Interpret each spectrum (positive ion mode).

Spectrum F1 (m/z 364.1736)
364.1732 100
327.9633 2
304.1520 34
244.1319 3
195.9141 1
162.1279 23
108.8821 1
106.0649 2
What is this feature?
Best ion formula, uncertain: C17H27NNaO6+. Observed at 4.2 min.
Fragment ions: 364.1732: C17H27NNaO6+ precursor | 304.1520: C15H23NNaO4+ loss of C2H4O2 | 244.1319: C13H19NNaO2+ | 162.1279: C11H16N+ | 106.0649: C7H8N+

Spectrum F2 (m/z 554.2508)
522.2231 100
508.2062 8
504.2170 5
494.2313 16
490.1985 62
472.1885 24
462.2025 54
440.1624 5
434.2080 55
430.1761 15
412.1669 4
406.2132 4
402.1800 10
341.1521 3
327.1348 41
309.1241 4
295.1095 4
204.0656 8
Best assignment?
Mass differences fit CH4O to 522.2231. Formula candidates: C29H36N3O8+ (97% of fragment height). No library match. Observed at 4.3 min.

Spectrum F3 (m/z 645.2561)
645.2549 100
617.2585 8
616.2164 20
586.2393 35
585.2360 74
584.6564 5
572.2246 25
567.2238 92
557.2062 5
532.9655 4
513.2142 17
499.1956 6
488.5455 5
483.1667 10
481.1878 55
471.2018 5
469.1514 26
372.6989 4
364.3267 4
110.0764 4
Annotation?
Mass differences fit C2H4O2 to 585.2360, C5H8O4 to 513.2142. No formula scored well. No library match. Observed at 4.6 min.

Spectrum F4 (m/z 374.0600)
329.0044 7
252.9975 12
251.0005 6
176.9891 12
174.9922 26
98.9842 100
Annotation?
Formula candidates: C12H18NNaO9P+ (91% of fragment height). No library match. Observed at 4.6 min.

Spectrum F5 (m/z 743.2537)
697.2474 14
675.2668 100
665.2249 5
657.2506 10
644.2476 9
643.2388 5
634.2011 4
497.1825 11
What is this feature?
Mass differences fit CH2O2 to 697.2474. Formula candidates: C35H44NaO16+ (79% of fragment height). The first would be C35H44O16 as [M+Na]+. If C35H44NaO16+: fragment formulas: 697.2474 C34H42NaO14+, 675.2668 C34H43O14+, 665.2249 C35H37O13+, 657.2506 C32H42NaO13+. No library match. Observed at 4.6 min.

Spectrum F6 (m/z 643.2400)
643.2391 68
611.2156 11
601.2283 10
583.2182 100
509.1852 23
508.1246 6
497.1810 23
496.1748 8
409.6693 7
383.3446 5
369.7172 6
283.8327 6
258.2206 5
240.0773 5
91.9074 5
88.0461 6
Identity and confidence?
Mass differences fit C2H4O2 to 583.2182, C6H10O4 to 497.1810. No formula scored well. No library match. Observed at 4.7 min.

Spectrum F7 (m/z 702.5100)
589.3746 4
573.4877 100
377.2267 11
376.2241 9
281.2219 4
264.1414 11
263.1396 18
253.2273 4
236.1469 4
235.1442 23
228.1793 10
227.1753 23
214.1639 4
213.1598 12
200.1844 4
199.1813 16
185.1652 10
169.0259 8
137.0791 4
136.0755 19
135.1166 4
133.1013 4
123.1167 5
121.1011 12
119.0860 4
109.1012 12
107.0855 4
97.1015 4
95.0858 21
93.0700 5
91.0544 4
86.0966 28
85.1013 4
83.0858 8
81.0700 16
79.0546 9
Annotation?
Best ion formula, uncertain: C38H73NO8P+. This scan alone may not settle the call. Observed at 4.9 min.
Fragment ions: 573.4877: C37H65O4+ | 376.2241: C18H35NO5P+ | 169.0259: C4H10O5P+ | 135.1166: C10H15+ | 123.1167: C9H15+ | 121.1011: C9H13+ | 119.0860: C9H11+ | 109.1012: C8H13+ | 95.0858: C7H11+ | 93.0700: C7H9+ | 83.0858: C6H11+ | 81.0700: C6H9+ | 79.0546: C6H7+

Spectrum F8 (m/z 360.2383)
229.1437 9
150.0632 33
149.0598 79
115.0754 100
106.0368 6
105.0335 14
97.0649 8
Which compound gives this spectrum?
Ion C18H34NO6+, likely [M+NH4]+ of C18H30O6; structure open. Observed at 5.0 min.
Possible structures for C18H30O6 [M+NH4]+ (probability): 1,8,15-trioxacyclohenicosane-2,9,16-trione, O=C1CCCCCOC(=O)CCCCCOC(=O)CCCCCO1 (0.23) | CC1CCCC(=O)OC(C)CCCC(=O)OC(C)CCCC(=O)O1 (0.19) | CC(C)C1CC(=O)OC(C(C)C)CC(=O)OC(C(C)C)CC(=O)O1 (0.04) | 7,8,15,16,23,24-hexaoxatrispiro[5.2.59.2.517.26]tetracosane, C1CCC2(CC1)OOC1(CCCCC1)OOC1(CCCCC1)OO2 (0.04) | none of these (0.50)
Fragment ions: 229.1437: C12H21O4+ | 149.0598: C9H9O2+ | 115.0754: C6H11O2+ | 105.0335: C7H5O+ | 97.0649: C6H9O+

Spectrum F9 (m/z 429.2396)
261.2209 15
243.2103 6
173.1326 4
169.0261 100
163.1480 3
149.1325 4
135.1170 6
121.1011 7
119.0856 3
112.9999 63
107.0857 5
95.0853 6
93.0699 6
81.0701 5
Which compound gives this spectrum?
Best ion formula, uncertain: C22H38O6P+. This ion alone may not settle the call. Observed at 5.0 min.
Fragment ions: 261.2209: C18H29O+ | 243.2103: C18H27+ | 173.1326: C13H17+ | 169.0261: C4H10O5P+ | 149.1325: C11H17+ | 135.1170: C10H15+ | 121.1011: C9H13+ | 112.9999: CH6O4P+ | 107.0857: C8H11+ | 95.0853: C7H11+ | 93.0699: C7H9+ | 81.0701: C6H9+

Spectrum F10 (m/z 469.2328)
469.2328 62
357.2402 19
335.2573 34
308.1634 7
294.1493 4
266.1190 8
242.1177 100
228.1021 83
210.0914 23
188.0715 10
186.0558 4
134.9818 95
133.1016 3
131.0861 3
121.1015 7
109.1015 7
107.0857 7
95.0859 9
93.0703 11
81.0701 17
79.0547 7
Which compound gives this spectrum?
The ion is C22H39NaO7P+. This scan alone may not settle the call. Observed at 5.0 min.

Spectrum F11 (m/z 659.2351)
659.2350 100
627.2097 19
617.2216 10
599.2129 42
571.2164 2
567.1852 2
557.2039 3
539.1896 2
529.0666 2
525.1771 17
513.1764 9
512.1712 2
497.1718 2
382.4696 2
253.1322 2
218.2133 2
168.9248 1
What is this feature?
Mass differences fit CH4O to 627.2097, C2H4O2 to 599.2129, C6H10O4 to 513.1764. No formula scored well. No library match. Observed at 5.1 min.

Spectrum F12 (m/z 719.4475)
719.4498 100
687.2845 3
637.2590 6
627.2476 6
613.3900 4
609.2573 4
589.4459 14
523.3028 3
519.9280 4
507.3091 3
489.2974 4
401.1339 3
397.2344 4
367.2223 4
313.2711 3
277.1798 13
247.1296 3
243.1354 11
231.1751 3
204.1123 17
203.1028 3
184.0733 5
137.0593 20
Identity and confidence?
Best ion formula, uncertain: C42H64NaO8+. This scan alone may not settle the call. Observed at 5.1 min.
Fragment ions: 719.4498: C42H64NaO8+ precursor | 613.3900: C40H53O5+ | 523.3028: C30H44NaO6+ | 489.2974: C30H42NaO4+ | 397.2344: C23H34NaO4+ | 277.1798: C17H25O3+ | 243.1354: C14H20NaO2+ | 231.1751: C16H23O+ | 184.0733: C9H12O4+• | 137.0593: C8H9O2+

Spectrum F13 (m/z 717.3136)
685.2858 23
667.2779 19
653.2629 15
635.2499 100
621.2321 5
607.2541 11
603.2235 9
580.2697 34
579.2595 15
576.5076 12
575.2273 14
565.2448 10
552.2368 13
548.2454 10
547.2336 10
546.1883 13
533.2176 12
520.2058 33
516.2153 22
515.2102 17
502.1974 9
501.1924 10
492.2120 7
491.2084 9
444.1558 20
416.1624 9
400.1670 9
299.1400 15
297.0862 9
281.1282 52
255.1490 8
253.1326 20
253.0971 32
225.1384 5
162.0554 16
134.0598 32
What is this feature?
Mass differences fit CH4O to 685.2858. Formula candidates: C39H49N4O5S2+ (100% of fragment height). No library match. Observed at 5.1 min.

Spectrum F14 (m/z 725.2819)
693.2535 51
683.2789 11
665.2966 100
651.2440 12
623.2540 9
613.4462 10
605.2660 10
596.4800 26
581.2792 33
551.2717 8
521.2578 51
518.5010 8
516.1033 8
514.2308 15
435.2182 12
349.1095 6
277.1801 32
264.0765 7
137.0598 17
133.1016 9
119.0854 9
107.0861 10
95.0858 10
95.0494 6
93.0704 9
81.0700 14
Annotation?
Mass differences fit CH4O to 693.2535. Small ions: 133.1016 C10H13+, 119.0854 C9H11+, 107.0861 C8H11+, 95.0858 C7H11+, 95.0494 C6H7O+, 93.0704 C7H9+, 81.0700 C6H9+. No formula scored well. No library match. Observed at 5.2 min.

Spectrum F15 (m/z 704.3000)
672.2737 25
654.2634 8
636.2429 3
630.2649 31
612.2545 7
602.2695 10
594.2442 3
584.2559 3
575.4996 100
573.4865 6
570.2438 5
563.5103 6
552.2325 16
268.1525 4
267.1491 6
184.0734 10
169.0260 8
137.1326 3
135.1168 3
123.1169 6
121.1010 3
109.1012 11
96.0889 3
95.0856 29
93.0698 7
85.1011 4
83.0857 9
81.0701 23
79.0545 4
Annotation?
Mass differences fit CH4O to 672.2737. Small ions: 123.1169 C9H15+, 109.1012 C8H13+, 95.0856 C7H11+, 93.0698 C7H9+, 83.0857 C6H11+, 81.0701 C6H9+. No formula scored well. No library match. Observed at 5.2 min.

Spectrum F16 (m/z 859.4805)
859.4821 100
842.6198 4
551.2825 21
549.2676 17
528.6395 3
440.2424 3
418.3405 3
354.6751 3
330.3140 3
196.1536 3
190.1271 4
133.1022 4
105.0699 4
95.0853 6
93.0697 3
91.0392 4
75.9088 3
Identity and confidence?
Small ions: 105.0699 C8H9+, 95.0853 C7H11+, 93.0697 C7H9+, 91.0392 C3H7O3+. No formula scored well. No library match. Observed at 5.2 min.

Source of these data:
Sample origin: Cucumis melo (melon)
Instrument: Q Exactive
Time: 5 days
Treatment: untreated control
Material: leaves
Data set: bacterized leaves
Tags: Leaves changes after bacterization
Repository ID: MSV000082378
